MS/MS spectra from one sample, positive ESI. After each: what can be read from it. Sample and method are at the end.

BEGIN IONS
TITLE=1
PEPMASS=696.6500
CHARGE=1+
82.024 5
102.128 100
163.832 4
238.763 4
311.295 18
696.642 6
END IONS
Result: Best ion formula, uncertain: C43H86NO5+. Estimated probability 0.88.
Ranked candidates for C43H86NO5 [M]+: 0.12 2-hydroxyethyl-methyl-bis(2-octadecanoyloxyethyl)azanium, CCCCCCCCCCCCCCCCCC(=O)OCC[N+](C)(CCO)CCOC(=O)CCCCCCCCCCCCCCCCC; 0.88 something else

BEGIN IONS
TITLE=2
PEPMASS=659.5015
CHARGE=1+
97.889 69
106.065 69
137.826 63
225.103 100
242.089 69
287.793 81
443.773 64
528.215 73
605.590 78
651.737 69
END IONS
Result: Composition C39H72KO5+; not identified further. This ion alone may not settle the call. Much of the strong signal is not assigned to this ion.

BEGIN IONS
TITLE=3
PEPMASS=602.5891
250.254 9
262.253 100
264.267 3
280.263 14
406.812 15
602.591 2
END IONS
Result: A weak lead: Cer 40:2;O2, C40H77NO3, [M+H-H2O]+. Estimated probability 0.66.

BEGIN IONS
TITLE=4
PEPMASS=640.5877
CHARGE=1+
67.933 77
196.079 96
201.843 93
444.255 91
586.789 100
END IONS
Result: Best ion formula, uncertain: C39H78NO5+. Much of the strong signal is not assigned to this ion.

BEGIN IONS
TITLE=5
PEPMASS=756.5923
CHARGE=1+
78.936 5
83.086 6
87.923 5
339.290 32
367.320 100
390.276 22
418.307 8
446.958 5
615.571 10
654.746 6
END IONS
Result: Precursor loses C2H8NO4P to 615.571. Ion C43H83NO7P+, likely [M+H]+ of C43H82NO7P; structure open. Class: Glycerophospholipids. Estimated probability 0.96.

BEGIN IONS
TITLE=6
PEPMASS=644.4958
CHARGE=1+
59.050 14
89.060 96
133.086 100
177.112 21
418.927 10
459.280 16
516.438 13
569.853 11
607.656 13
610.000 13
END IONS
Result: Ion C32H70NO11+, likely [M+NH4]+ of C32H66O11; structure open. Class: Organooxygen compounds. Estimated probability 0.86.
Ranked candidates for C32H66O11 [M+NH4]+: 0.37 CCCCCCCCCCCCOCCOCCOCCOCCOCCOCCOCCOCCOCCOCCO; 0.06 CC(C)CC(C)CC(CC(C)C)OCCOCCOCCOCCOCCOCCOCCOCCOCCOCCO; 0.04 CCCCCCCCCCC(C)OCCOCCOCCOCCOCCOCCOCCOCCOCCOCCO (in silico); 0.53 something else

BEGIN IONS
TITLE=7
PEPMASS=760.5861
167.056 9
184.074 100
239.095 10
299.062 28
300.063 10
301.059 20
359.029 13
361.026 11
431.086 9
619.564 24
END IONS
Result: Composition C42H83NO8P+; not identified further.

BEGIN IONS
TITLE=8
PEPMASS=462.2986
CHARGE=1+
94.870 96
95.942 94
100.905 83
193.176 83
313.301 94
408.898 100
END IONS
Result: Composition C23H45NO6P+; not identified further. This ion alone may not settle the call. Much of the strong signal is not assigned to this ion.

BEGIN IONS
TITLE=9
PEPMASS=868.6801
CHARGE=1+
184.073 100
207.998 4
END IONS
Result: Probably PC 42:3, C50H94NO8P, as [M+H]+. Estimated probability 0.84.

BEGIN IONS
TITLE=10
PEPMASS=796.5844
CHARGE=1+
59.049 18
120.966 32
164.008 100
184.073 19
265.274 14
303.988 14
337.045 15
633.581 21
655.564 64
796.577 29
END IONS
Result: Precursor loses C2H8NO4P to 655.564. Best ion formula, uncertain: C43H84NNaO8P+. Class: Glycerophospholipids. Estimated probability 0.71.

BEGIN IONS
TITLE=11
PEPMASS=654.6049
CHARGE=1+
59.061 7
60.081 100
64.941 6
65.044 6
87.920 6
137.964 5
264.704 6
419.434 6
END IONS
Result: Best ion formula, uncertain: C40H80NO5+. Estimated probability 0.52.

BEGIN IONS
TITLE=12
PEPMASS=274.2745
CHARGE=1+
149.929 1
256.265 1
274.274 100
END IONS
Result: Precursor loses H2O to 256.265. Best ion formula, uncertain: C16H36NO2+. This scan alone may not settle the call.

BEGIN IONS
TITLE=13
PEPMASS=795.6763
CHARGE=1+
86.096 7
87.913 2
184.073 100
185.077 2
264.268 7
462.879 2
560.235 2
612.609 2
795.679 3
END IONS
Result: Best ion formula, uncertain: C47H92N2O5P+. This ion alone may not settle the call. Estimated probability 0.66.

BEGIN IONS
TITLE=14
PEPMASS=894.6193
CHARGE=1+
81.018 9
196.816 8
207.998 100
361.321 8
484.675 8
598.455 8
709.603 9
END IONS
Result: Probably PS 42:2, C48H90NO10P, as [M+Na]+. Estimated probability 0.72.

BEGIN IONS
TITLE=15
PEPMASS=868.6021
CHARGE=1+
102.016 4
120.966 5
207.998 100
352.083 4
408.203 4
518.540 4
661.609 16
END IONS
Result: Probably PS 40:1, C46H88NO10P, as [M+Na]+. Estimated probability 0.81.

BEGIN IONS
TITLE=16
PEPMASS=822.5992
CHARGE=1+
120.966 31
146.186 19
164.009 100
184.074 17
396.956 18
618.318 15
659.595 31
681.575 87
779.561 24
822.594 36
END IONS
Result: Composition C45H86NNaO8P+; not identified further. This ion alone may not settle the call.

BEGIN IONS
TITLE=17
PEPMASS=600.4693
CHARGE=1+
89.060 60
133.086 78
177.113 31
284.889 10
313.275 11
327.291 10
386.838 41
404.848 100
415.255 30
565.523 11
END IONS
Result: [M+NH4]+ of C30H62O10; probably Polidocanol, CCCCCCCCCCCCOCCOCCOCCOCCOCCOCCOCCOCCOCCO or a near isomer.

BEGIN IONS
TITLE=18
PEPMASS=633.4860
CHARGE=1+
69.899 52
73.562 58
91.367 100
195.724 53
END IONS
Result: Composition C37H70KO5+; not identified further. This ion alone may not settle the call. Much of the strong signal is not assigned to this ion.

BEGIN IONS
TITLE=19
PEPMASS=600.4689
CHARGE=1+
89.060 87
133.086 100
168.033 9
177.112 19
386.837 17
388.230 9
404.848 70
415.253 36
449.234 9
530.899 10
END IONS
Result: [M+NH4]+ of C30H62O10; probably Polidocanol, CCCCCCCCCCCCOCCOCCOCCOCCOCCOCCOCCOCCOCCO or a near isomer. Class: Organooxygen compounds. Estimated probability 0.86.
Ranked candidates for C30H62O10 [M+NH4]+: 0.86 Polidocanol, CCCCCCCCCCCCOCCOCCOCCOCCOCCOCCOCCOCCOCCO; 0.14 something else

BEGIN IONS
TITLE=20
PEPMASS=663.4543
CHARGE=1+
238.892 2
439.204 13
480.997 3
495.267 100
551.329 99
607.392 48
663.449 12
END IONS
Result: Precursor loses C4H8 to 607.392. Likely Tris(2,4-di-tert-butylphenyl)phosphate, CC(C)(C)c1ccc(OP(=O)(Oc2ccc(C(C)(C)C)cc2C(C)(C)C)Oc2ccc(C(C)(C)C)cc2C(C)(C)C)c(C(C)(C)C)c1 (C42H63O4P, [M+H]+). Class: Organic phosphoric acids and derivatives. Estimated probability 0.80.
Ranked candidates for C42H63O4P [M+H]+: 0.80 Tris(2,4-di-tert-butylphenyl)phosphate, CC(C)(C)c1ccc(OP(=O)(Oc2ccc(C(C)(C)C)cc2C(C)(C)C)Oc2ccc(C(C)(C)C)cc2C(C)(C)C)c(C(C)(C)C)c1; 0.04 tris(3,5-ditert-butylphenyl) phosphate, CC(C)(C)c1cc(OP(=O)(Oc2cc(C(C)(C)C)cc(C(C)(C)C)c2)Oc2cc(C(C)(C)C)cc(C(C)(C)C)c2)cc(C(C)(C)C)c1; 0.16 something else

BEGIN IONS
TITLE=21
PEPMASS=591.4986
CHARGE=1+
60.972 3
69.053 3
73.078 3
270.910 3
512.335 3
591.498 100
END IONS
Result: Best ion formula, uncertain: C35H68NaO5+. This ion alone may not settle the call.

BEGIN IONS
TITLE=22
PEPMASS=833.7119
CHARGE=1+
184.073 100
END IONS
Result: Best ion formula, uncertain: C47H98N2O7P+. Estimated probability 0.84.

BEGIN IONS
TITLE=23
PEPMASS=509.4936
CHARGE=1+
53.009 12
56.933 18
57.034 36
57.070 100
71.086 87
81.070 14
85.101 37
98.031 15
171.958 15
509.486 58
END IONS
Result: Fragments with one fitting formula: 85.101 C6H13+, 81.070 C6H9+, 71.086 C5H11+, 57.070 C4H9+, 57.034 C3H5O+. Candidate ion formulas, none certain: C33H65O3+ 0.88. Top candidate: [M+H]+ of C33H64O3. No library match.

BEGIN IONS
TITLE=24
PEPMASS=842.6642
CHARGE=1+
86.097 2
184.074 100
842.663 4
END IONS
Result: Ion C48H93NO8P+, likely [M+H]+ of C48H92NO8P; structure open. Class: Glycerophospholipids. Estimated probability 1.00.

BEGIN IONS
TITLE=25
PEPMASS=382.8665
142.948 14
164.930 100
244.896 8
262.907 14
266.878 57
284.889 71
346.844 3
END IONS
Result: Reads as inorganic or metal-containing ion. Estimated probability 0.80.

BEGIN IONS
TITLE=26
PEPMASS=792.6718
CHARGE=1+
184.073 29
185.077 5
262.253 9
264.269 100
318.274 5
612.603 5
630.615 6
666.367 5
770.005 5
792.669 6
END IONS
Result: Probably HexCer 42:2;O2, C48H91NO8, as [M+H-H2O]+. This scan alone may not settle the call. Estimated probability 0.75.

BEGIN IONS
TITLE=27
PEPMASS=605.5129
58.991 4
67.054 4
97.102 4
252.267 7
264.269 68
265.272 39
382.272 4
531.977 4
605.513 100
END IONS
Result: Fragments with one fitting formula: 97.102 C7H13+, 67.054 C5H7+. No confident formula. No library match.

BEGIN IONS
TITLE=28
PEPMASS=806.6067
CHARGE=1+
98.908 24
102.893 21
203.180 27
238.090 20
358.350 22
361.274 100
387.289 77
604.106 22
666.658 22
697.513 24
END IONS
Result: Best ion formula, uncertain: C47H85NO7P+. Class: Glycerophospholipids. Estimated probability 0.76.

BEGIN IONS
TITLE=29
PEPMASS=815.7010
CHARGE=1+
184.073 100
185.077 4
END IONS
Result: Ion C47H96N2O6P+, likely [M+H]+ of C47H95N2O6P; structure open. Class: Sphingolipids. Estimated probability 0.89.

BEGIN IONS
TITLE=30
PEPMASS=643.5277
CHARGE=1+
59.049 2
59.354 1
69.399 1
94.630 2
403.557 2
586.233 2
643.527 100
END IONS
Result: Composition C39H72NaO5+; not identified further. This ion alone may not settle the call.

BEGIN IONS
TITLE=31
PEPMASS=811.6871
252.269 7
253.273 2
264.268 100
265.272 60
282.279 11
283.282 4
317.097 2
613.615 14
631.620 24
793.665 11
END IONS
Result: [M+H]+ of HexCer 42:2;O2, C48H91NO8. What was isolated is the M+1 isotope of that ion. Estimated probability 0.91.

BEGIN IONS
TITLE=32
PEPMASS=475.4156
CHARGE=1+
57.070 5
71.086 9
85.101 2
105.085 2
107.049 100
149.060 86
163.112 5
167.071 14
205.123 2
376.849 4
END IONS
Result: [M+H]+ of C31H54O3; probably octadecyl 3-(3-tert-butyl-4-hydroxyphenyl)propanoate, CCCCCCCCCCCCCCCCCCOC(=O)CCc1ccc(O)c(C(C)(C)C)c1 or a near isomer. Class: Fatty Acyls. Estimated probability 0.71.
Ranked candidates for C31H54O3 [M+H]+: 0.71 octadecyl 3-(3-tert-butyl-4-hydroxyphenyl)propanoate, CCCCCCCCCCCCCCCCCCOC(=O)CCc1ccc(O)c(C(C)(C)C)c1; 0.04 tetradecyl 3-(3,5-ditert-butyl-4-hydroxyphenyl)propanoate, CCCCCCCCCCCCCCOC(=O)CCc1cc(C(C)(C)C)c(O)c(C(C)(C)C)c1; 0.25 something else

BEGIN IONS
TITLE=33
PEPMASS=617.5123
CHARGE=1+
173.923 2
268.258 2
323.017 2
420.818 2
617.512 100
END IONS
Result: Composition C37H70NaO5+; not identified further. This ion alone may not settle the call.

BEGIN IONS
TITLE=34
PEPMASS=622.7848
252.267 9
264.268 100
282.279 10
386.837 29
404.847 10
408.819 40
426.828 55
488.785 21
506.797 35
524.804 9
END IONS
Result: Reads as inorganic or metal-containing ion. Estimated probability 0.80.

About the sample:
Organism: Homo sapiens
Instrument: Thermo Q Exactive Orbitrap
Study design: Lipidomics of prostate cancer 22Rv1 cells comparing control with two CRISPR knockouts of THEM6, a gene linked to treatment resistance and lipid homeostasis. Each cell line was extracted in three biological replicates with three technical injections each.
Run details: material: prostate cancer cells; extract: butanol-methanol 1:1; genotype: THEM6 knockout 1 (CRISPR); strain: 22Rv1; condition: 22rv1_T6_KO1
Study: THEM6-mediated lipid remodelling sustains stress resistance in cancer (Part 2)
